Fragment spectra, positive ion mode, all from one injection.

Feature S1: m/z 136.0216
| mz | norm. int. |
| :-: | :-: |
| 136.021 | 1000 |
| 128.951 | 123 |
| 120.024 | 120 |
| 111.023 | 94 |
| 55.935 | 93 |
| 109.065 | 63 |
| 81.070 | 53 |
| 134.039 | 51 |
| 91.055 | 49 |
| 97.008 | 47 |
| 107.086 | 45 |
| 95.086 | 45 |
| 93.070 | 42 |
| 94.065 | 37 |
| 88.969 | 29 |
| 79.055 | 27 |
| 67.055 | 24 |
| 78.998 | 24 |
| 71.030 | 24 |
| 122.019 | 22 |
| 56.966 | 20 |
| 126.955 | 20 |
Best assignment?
Tentative composition C7H6NS+. The call may need more than this one scan. Observed at 1781 s.

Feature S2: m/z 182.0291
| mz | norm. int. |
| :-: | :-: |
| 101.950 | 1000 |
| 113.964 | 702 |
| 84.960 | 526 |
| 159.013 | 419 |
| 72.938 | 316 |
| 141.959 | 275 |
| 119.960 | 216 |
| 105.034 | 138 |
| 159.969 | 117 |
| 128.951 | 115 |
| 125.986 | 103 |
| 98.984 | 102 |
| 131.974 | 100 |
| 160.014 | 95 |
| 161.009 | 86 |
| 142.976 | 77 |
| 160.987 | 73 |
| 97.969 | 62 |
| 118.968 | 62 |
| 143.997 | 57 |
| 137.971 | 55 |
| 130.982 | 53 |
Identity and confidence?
Likely inorganic or metal-containing ion. A better scan would help confirm this. Observed at 1782 s.

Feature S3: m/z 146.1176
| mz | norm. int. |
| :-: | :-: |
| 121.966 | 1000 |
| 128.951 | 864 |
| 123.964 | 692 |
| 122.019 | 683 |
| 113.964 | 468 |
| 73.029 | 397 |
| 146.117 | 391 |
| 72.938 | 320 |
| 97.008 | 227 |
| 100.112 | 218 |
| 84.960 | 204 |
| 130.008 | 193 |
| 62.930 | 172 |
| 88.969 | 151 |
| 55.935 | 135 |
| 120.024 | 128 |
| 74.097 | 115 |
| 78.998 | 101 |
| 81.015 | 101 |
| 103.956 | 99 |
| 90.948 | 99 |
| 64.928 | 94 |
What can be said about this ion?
Tentative composition C7H16NO2+. Some main peaks are unassigned, so the spectrum may be mixed. Observed at 1780 s.

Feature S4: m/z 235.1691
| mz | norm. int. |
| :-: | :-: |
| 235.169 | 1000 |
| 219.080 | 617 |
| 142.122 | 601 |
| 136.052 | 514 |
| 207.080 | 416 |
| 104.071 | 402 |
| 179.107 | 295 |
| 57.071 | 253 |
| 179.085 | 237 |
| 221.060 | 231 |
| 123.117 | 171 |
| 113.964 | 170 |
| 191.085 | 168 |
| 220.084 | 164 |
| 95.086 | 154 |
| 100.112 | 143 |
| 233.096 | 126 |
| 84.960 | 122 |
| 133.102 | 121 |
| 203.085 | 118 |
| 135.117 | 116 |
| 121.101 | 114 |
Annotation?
C15H23O2+; most likely C15H22O2 as [M+H]+. No structure assigned. Observed at 1782 s.

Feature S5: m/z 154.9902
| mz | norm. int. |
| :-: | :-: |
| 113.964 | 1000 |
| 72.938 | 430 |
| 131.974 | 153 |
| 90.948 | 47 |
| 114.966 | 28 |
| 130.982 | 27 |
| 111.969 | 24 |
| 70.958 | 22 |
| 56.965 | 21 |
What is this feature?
Likely inorganic or metal-containing ion. Observed at 1776 s.

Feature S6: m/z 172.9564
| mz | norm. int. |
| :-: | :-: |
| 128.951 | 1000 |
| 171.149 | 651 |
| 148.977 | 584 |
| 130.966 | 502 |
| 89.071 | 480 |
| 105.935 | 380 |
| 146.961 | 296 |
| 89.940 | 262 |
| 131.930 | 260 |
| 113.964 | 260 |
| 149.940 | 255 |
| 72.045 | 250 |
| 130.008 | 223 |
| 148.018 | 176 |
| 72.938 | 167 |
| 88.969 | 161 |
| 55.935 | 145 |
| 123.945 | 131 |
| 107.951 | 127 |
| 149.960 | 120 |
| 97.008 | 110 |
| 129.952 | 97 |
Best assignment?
Likely inorganic or metal-containing ion. Observed at 1779 s.

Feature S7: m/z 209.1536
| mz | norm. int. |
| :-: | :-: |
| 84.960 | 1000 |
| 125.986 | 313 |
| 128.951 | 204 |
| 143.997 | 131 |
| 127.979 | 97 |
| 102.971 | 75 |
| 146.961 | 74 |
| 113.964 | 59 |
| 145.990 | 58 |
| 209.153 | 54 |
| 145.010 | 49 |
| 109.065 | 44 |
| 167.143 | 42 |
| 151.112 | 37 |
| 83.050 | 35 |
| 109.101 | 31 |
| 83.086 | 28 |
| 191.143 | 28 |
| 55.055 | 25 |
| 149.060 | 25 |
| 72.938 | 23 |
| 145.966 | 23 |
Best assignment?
Tentative composition C13H21O2+. The call may need more than this one scan. Some main peaks are unassigned, so the spectrum may be mixed. Observed at 1773 s.

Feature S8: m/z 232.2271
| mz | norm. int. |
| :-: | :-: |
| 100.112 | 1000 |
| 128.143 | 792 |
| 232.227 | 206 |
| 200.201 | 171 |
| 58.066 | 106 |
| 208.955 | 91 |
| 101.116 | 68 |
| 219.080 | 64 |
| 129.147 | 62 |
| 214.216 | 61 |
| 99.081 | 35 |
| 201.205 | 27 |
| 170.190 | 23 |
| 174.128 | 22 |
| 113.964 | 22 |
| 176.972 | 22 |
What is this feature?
Tentative composition C13H30NO2+. Observed at 1784 s.
Annotated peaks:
- m/z 58.066 C3H8N+
- m/z 100.112 C6H14N+
- m/z 128.143 C8H18N+
- m/z 200.201 C12H26NO+ (loss of CH4O)
- m/z 214.216 C13H28NO+ (loss of H2O)
- m/z 232.227 C13H30NO2+ precursor

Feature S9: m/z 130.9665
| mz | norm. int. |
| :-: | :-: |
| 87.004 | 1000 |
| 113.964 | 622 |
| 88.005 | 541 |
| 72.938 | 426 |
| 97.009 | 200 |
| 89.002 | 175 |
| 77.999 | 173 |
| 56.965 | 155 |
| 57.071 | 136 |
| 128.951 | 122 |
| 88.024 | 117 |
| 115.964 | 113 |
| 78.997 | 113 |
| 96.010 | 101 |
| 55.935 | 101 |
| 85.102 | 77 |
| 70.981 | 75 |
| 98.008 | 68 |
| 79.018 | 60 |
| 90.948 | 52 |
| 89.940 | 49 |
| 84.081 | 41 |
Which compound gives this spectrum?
Losses from the precursor: C2H2O3 to 56.965, C2H5NO2 to 55.935. Formula: undetermined. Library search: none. Observed at 1780 s.

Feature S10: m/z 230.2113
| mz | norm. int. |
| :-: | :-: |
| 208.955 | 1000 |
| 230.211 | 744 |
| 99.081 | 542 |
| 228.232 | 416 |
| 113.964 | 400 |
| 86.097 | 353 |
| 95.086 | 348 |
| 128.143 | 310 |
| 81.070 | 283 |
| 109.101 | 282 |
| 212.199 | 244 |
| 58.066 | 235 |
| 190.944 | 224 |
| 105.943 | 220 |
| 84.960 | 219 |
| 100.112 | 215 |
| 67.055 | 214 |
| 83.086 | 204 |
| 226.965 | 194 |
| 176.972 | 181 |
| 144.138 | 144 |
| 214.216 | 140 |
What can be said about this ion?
Composition C13H28NO2+; not identified further. Observed at 1774 s.

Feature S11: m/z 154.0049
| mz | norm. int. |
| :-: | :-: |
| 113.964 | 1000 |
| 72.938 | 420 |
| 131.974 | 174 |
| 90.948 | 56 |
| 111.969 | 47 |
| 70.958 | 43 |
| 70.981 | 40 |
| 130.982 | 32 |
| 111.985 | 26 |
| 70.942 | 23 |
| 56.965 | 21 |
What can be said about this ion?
Likely inorganic or metal-containing ion. Observed at 1775 s.

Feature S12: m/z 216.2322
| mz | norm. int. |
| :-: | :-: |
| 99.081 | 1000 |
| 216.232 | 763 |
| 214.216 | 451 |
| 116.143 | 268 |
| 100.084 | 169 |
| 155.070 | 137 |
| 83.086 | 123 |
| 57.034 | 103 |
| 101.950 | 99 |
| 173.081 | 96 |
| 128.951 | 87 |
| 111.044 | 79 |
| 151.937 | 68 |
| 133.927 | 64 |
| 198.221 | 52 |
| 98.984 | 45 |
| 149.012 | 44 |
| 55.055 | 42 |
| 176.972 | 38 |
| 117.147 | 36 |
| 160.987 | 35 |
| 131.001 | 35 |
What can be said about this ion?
C13H30NO+; most likely C13H29NO as [M+H]+. No structure assigned. Observed at 1784 s.
Annotated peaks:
- m/z 55.055 C4H7+
- m/z 57.034 C3H5O+
- m/z 83.086 C6H11+
- m/z 99.081 C6H11O+
- m/z 116.143 C7H18N+
- m/z 198.221 C13H28N+ (loss of H2O)
- m/z 216.232 C13H30NO+ precursor

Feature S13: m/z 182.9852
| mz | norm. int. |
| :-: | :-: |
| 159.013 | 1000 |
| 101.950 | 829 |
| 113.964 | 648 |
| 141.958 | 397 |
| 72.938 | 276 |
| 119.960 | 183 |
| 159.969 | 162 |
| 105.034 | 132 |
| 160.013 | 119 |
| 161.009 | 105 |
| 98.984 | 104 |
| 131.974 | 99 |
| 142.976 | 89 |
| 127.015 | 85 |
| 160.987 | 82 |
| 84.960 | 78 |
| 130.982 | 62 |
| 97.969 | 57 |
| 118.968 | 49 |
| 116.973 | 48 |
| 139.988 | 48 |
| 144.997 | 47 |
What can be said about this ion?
Likely inorganic or metal-containing ion. Observed at 1774 s.

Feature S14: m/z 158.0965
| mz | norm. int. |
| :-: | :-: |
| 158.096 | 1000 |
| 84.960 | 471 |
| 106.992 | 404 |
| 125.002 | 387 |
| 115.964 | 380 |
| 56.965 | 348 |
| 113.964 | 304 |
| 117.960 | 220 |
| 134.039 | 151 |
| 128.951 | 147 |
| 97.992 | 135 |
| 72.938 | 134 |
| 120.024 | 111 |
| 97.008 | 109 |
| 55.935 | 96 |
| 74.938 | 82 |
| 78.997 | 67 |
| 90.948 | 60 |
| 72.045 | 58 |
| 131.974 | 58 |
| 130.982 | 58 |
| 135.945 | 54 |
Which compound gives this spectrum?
Formula: undetermined. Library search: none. Observed at 1777 s.

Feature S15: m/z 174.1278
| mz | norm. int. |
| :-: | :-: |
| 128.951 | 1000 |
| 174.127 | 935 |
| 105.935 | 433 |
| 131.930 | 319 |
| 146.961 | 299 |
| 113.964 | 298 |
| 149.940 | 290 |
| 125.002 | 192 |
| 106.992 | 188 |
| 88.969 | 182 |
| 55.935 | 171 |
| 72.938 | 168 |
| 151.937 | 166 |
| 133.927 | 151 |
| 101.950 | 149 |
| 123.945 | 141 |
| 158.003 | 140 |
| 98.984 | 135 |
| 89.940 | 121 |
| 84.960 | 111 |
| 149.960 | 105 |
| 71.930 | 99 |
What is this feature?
Tentative composition C12H16N+. The call may need more than this one scan. Some main peaks are unassigned, so the spectrum may be mixed. Observed at 1779 s.

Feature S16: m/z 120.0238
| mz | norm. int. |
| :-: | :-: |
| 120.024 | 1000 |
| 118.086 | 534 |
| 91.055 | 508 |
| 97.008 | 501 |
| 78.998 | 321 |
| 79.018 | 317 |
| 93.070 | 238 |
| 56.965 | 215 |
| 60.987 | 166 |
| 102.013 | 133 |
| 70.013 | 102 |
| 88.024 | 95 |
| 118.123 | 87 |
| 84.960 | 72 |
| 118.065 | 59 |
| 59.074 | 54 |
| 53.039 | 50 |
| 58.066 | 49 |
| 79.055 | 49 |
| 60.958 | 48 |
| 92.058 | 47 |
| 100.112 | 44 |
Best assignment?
Losses from the precursor: H2O to 102.013. Formula: undetermined. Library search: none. Observed at 1779 s.

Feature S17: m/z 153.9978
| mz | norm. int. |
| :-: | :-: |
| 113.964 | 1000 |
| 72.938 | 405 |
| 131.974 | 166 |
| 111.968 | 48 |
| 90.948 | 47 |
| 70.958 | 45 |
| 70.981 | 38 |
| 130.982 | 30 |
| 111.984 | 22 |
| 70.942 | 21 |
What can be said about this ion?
Likely inorganic or metal-containing ion. Observed at 1772 s.

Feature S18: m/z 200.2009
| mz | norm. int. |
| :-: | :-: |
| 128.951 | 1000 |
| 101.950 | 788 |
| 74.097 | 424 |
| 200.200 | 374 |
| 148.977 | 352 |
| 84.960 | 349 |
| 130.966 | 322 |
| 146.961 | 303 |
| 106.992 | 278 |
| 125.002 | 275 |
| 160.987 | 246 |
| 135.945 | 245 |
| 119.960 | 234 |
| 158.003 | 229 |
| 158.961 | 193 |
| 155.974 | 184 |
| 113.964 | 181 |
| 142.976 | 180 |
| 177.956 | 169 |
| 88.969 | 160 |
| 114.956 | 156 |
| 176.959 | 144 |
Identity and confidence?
C12H26NO+; most likely C12H25NO as [M+H]+. No structure assigned. Some main peaks are unassigned, so the spectrum may be mixed. Observed at 1772 s.

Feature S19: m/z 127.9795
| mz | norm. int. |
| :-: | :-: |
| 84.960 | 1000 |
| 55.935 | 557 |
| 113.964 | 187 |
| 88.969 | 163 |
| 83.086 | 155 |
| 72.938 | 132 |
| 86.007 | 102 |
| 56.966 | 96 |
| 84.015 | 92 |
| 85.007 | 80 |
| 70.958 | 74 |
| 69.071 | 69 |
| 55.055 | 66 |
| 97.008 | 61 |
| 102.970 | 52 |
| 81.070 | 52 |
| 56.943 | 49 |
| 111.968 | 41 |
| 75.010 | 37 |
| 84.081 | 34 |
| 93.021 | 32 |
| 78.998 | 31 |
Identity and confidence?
Likely inorganic or metal-containing ion. Observed at 1772 s.

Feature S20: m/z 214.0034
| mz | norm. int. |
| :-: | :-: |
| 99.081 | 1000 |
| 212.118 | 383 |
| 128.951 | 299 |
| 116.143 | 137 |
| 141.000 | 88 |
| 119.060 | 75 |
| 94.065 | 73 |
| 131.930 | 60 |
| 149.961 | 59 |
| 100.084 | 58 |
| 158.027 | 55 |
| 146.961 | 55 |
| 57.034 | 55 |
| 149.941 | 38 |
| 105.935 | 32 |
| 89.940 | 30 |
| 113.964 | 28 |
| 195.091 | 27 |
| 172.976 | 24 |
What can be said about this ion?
Formula: undetermined. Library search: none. Observed at 1777 s.

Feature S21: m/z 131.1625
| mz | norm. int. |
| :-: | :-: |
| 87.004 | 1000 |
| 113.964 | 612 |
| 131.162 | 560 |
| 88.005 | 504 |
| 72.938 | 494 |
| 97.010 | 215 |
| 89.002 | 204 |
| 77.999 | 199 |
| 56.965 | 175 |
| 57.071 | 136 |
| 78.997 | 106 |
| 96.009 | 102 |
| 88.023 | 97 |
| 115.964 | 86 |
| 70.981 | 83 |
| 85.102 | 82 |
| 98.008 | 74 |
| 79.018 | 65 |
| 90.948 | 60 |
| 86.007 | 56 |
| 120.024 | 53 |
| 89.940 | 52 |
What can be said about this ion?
Formula: undetermined. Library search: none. Observed at 1772 s.

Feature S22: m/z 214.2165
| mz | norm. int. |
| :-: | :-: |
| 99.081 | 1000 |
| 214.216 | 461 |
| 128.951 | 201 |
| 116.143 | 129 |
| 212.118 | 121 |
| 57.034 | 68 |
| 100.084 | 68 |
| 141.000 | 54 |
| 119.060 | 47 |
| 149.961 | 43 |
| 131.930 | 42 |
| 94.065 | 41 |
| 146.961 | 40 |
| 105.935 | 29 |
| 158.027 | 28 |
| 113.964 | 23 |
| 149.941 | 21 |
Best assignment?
Tentative composition C13H28NO+. Observed at 1774 s.
Annotated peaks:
- m/z 57.034 C3H5O+
- m/z 99.081 C6H11O+
- m/z 116.143 C7H18N+ (loss of C6H10O)
- m/z 214.216 C13H28NO+ precursor

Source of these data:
Species: Nelumbo nucifera
MS platform: Q Exactive
Study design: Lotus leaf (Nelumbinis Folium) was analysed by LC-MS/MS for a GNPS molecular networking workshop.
Material: leaf
Method: Q Exactive
Dataset: Workshop molecular network
Accession: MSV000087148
